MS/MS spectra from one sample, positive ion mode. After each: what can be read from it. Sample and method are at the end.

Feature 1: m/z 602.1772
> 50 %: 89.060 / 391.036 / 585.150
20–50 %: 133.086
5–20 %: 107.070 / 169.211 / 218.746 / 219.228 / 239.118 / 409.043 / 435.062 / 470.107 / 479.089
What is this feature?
Low-mass fragments fit 107.070 C4H11O3+, 89.060 C4H9O2+. Often a marker: 89.060 (polyethylene glycol unit); isomers are possible. Formula: undetermined. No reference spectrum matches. RT 1804 s.

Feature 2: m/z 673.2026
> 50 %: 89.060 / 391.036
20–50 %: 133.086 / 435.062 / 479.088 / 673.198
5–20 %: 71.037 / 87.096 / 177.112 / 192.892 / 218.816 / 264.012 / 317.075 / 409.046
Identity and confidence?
Low-mass fragments fit 133.086 C6H13O3+, 89.060 C4H9O2+. Often a marker: 133.086 (polyethylene glycol unit), 89.060 (polyethylene glycol unit); isomers are possible. Formula: undetermined. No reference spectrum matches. RT 1802 s.

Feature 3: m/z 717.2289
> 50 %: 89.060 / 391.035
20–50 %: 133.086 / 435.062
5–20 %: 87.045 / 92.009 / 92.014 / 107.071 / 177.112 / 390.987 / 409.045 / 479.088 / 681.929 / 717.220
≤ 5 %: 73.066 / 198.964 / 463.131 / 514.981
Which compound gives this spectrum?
Low-mass fragments fit 133.086 C6H13O3+, 107.071 C4H11O3+, 89.060 C4H9O2+, 87.045 C4H7O2+. Often a marker: 133.086 (polyethylene glycol unit), 89.060 (polyethylene glycol unit); isomers are possible. Formula: undetermined. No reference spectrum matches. RT 1801 s.

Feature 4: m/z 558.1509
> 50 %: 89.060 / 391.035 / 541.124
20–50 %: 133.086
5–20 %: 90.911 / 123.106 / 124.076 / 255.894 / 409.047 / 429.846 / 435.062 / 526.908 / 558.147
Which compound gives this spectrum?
Low-mass fragments fit 124.076 C7H10NO+, 89.060 C4H9O2+. Often a marker: 89.060 (polyethylene glycol unit); isomers are possible. Formula: undetermined. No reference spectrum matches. RT 1802 s.

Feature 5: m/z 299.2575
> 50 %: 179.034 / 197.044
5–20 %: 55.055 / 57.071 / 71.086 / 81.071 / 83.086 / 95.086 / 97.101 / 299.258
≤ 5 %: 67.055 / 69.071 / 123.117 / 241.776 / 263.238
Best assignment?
Tentative composition C18H35O3+. Much of the strong signal is not assigned to this ion. RT 1805 s.

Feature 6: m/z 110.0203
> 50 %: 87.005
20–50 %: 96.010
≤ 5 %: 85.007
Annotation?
Likely magnesium adduct ion: MgC2H4N3O+. RT 1809 s.

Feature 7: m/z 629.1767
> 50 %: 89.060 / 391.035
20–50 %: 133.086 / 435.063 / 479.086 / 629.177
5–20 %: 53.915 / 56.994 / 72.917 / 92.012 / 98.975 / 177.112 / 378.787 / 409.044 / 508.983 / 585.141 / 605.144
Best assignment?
Low-mass fragments fit 133.086 C6H13O3+, 89.060 C4H9O2+. Often a marker: 133.086 (polyethylene glycol unit), 89.060 (polyethylene glycol unit); isomers are possible. Formula: undetermined. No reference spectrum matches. RT 1804 s.

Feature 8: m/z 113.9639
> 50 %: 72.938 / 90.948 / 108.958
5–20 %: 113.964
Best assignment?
Likely iron adduct ion: FeC2H4NO+. RT 1809 s.

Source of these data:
Acquired on: Q Exactive
Sample: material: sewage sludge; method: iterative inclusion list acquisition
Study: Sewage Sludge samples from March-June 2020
